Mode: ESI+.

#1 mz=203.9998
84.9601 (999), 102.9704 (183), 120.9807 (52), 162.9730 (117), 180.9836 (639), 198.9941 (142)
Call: Likely inorganic or metal-containing ion. It comes off at 2.2 min.

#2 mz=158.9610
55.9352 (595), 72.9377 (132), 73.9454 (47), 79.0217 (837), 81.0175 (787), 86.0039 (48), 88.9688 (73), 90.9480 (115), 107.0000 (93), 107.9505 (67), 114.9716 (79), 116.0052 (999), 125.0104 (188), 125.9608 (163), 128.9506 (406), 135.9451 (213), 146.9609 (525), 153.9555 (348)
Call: Likely inorganic or metal-containing ion. It comes off at 2.2 min.

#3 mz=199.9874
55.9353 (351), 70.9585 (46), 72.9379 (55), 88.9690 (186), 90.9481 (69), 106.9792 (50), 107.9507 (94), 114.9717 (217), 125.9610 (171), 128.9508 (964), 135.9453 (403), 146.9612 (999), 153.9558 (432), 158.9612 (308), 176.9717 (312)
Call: Likely inorganic or metal-containing ion. It comes off at 2.2 min.

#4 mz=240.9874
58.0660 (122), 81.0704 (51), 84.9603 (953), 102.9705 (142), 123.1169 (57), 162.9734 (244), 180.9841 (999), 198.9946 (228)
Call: Likely inorganic or metal-containing ion. It comes off at 2.2 min.

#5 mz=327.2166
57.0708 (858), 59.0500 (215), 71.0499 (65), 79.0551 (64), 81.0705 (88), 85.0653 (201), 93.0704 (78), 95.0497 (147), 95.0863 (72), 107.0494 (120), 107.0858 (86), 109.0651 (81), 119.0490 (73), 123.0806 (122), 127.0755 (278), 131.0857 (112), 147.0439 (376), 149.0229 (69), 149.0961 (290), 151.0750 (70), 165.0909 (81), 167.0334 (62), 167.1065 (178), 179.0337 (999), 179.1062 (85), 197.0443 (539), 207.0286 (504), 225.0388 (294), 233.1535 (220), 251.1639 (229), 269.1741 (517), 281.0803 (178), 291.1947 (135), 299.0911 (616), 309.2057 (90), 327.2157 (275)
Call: Main product ions: 269.1741 C15H25O4+, 147.0439 C9H7O2+, 57.0708 C4H9+. Best ion formula, uncertain: C18H31O5+. It comes off at 2.2 min.

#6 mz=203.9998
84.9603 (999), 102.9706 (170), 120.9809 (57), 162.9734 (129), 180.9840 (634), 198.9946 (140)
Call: Likely inorganic or metal-containing ion. It comes off at 2.2 min.

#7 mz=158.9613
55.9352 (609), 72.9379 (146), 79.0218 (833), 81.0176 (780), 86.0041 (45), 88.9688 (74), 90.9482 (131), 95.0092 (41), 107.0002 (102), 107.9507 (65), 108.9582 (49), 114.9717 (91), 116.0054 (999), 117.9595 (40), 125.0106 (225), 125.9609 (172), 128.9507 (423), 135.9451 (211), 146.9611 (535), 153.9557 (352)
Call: Likely inorganic or metal-containing ion. It comes off at 2.2 min.

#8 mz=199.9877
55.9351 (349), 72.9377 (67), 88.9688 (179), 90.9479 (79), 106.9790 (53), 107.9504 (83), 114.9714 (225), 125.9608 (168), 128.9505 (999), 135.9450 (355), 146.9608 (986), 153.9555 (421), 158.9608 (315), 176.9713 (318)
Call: Likely inorganic or metal-containing ion. It comes off at 2.2 min.

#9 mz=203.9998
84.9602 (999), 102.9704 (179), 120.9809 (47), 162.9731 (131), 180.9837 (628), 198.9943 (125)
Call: Likely inorganic or metal-containing ion. It comes off at 2.3 min.

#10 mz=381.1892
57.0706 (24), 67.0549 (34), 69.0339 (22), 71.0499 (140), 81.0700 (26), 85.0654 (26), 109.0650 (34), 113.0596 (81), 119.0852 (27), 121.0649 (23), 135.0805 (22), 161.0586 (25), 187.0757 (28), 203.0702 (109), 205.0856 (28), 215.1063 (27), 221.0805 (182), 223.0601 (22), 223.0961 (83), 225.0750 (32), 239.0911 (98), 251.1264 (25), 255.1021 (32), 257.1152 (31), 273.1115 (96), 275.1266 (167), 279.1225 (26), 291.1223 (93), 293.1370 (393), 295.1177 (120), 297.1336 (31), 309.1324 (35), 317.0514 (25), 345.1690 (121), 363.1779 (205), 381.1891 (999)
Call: C20H29O7+; most likely C20H28O7 as [M+H]+. No structure assigned. This scan alone may not settle the call. It comes off at 2.3 min.

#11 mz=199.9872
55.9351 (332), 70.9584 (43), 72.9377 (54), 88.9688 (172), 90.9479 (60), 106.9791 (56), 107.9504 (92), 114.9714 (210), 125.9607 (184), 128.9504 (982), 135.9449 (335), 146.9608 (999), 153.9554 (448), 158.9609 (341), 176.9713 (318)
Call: Likely inorganic or metal-containing ion. It comes off at 2.3 min.

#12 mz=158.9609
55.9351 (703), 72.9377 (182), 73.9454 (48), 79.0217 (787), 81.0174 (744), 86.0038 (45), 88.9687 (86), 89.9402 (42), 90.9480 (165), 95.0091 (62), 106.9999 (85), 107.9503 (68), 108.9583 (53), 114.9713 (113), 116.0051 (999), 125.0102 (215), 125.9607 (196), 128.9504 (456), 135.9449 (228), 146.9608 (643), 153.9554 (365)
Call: Likely inorganic or metal-containing ion. It comes off at 2.3 min.

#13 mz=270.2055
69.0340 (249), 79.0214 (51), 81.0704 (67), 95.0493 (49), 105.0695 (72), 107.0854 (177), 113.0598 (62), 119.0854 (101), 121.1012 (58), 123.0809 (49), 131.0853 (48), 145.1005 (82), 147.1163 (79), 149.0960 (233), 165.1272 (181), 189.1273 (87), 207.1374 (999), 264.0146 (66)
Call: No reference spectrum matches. Formula candidates: C15H28NO3+ (score 0.64, explains 77%). If right, neutral C15H27NO3, [M+H]+. Assuming C15H28NO3+: assigned ions: 207.1374 C13H19O2+, 69.0340 C4H5O+. It comes off at 2.3 min.

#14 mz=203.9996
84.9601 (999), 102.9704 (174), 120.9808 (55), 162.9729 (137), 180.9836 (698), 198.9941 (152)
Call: Likely inorganic or metal-containing ion. It comes off at 2.3 min.

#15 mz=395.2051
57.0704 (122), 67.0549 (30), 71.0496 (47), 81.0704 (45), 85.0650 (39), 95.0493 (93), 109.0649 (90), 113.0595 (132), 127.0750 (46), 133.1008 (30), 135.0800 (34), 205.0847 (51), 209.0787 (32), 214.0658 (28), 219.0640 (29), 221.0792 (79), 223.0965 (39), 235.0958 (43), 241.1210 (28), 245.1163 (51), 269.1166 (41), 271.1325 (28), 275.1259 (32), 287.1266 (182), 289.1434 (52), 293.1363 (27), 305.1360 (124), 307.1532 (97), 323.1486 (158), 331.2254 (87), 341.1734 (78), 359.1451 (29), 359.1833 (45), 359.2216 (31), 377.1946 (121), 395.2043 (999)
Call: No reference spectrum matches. Formula candidates: C19H32NaO7+ (score 0.34, explains 93%). Neutral losses: H2O to 377.1946, 2 H2O to 359.1833, 3 H2O to 341.1734. By mass alone: 81.0704 C6H9+, 71.0496 C4H7O+, 57.0704 C4H9+. It comes off at 2.3 min.

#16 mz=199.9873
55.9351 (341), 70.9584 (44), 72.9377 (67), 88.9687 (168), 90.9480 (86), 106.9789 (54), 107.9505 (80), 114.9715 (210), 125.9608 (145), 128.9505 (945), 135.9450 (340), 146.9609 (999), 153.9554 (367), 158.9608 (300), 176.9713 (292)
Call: Likely inorganic or metal-containing ion. It comes off at 2.3 min.

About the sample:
Species: Mallotus paniculatus
Instrument: Q Exactive
Method: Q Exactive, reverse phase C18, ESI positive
Material: leaves
Extract: ethyl acetate (100%)
Data set: sdiv ecometabolomics toydataset
